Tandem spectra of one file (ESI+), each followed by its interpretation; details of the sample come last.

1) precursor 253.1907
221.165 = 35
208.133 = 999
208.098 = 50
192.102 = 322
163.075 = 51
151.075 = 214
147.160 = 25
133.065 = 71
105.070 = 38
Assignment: By mass alone: 151.075 C9H11O2+. RT = 1.3 min

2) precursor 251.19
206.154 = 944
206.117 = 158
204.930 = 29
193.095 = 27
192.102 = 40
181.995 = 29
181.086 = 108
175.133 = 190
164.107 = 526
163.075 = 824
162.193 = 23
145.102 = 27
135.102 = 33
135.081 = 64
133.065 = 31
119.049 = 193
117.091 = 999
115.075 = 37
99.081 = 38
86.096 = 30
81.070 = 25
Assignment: Unknown. RT = 1.3 min

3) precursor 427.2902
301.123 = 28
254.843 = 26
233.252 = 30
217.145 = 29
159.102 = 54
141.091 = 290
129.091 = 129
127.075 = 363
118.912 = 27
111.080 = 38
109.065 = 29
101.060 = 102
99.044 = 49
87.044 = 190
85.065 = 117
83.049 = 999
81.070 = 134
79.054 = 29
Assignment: By mass alone: 159.102 C8H15O3+, 141.091 C8H13O2+, 129.091 C7H13O2+, 127.075 C7H11O2+, 101.060 C5H9O2+, 87.044 C4H7O2+, 85.065 C5H9O+, 83.049 C5H7O+, 81.070 C6H9+. RT = 1.3 min

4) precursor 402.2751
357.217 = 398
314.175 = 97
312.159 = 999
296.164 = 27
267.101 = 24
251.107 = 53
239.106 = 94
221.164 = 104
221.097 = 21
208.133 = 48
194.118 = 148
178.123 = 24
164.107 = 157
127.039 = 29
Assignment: By mass alone: 164.107 C10H14NO+. RT = 1.3 min

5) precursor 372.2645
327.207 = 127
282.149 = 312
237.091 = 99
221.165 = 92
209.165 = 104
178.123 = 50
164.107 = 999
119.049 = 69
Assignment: By mass alone: 164.107 C10H14NO+. RT = 1.3 min

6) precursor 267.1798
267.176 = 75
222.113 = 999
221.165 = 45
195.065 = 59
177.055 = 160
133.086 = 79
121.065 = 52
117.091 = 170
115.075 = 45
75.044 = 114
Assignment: By mass alone: 133.086 C6H13O3+, 117.091 C6H13O2+, 75.044 C3H7O2+. RT = 1.3 min

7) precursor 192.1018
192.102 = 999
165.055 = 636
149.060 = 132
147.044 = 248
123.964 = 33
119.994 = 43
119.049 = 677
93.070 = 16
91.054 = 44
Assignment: By mass alone: 91.054 C7H7+. RT = 1.4 min

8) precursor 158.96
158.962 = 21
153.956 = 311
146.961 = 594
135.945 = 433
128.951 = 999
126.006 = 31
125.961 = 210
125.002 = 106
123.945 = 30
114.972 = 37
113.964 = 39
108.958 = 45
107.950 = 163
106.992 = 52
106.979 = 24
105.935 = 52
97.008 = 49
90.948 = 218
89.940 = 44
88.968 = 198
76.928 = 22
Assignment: Likely inorganic or metal-containing ion. RT = 1.4 min

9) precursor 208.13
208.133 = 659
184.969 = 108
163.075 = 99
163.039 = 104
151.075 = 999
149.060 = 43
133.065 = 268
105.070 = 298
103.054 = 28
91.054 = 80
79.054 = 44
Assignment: Unknown. RT = 1.4 min

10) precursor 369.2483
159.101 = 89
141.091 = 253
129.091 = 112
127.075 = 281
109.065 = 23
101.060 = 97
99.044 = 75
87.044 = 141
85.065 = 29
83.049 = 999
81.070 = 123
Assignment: By mass alone: 159.101 C8H15O3+, 141.091 C8H13O2+, 129.091 C7H13O2+, 127.075 C7H11O2+, 101.060 C5H9O2+, 99.044 C5H7O2+, 87.044 C4H7O2+, 83.049 C5H7O+, 81.070 C6H9+. RT = 1.4 min

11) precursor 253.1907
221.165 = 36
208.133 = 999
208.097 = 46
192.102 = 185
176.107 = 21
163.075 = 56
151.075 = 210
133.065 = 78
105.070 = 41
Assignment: By mass alone: 151.075 C9H11O2+. RT = 1.4 min

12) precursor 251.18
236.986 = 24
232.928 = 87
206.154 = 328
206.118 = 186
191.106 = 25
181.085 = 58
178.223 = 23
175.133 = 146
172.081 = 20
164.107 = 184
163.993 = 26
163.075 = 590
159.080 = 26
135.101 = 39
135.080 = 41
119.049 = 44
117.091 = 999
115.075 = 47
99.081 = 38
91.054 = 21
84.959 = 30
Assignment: By mass alone: 117.091 C6H13O2+. RT = 1.4 min

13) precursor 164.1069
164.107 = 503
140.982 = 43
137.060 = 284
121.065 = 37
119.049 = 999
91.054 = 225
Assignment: By mass alone: 91.054 C7H7+. RT = 1.4 min

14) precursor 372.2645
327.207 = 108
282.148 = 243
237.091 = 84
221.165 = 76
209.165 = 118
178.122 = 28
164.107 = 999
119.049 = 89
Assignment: By mass alone: 164.107 C10H14NO+. RT = 1.4 min

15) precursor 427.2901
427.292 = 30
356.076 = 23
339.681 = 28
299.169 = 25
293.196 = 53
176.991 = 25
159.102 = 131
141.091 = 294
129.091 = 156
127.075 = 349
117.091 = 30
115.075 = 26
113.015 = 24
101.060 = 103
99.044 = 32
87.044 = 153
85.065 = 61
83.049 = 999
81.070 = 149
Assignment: By mass alone: 159.102 C8H15O3+, 141.091 C8H13O2+, 129.091 C7H13O2+, 127.075 C7H11O2+, 101.060 C5H9O2+, 87.044 C4H7O2+, 85.065 C5H9O+, 83.049 C5H7O+, 81.070 C6H9+. RT = 1.4 min

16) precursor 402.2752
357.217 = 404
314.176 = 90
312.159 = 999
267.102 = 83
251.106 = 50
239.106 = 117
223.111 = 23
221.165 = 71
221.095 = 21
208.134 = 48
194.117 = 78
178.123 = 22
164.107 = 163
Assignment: By mass alone: 164.107 C10H14NO+. RT = 1.4 min

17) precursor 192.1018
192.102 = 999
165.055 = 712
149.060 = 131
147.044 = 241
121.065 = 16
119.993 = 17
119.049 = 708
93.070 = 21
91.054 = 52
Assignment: By mass alone: 91.054 C7H7+. RT = 1.5 min

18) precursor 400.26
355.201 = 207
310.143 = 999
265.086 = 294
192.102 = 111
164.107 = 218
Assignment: By mass alone: 164.107 C10H14NO+. RT = 1.5 min

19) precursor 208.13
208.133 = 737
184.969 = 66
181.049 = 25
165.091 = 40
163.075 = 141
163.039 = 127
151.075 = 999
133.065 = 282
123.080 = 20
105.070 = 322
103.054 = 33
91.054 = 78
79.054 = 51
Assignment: Unknown. RT = 1.5 min

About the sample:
Source given for the study: environmental samples
MS platform: Q Exactive
Preparation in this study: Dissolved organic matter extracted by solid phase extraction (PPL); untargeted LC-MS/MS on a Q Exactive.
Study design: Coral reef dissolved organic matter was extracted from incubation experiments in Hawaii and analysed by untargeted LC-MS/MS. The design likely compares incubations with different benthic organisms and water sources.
Run details: material: coral reef dissolved organic matter (PPL extract); extract: solid phase extraction PPL; setting: coral reef incubation experiment
Project: Coral reef DOM - REACTOME Hawaii 2017
Tags: Coral, Incubation, Marine DOM
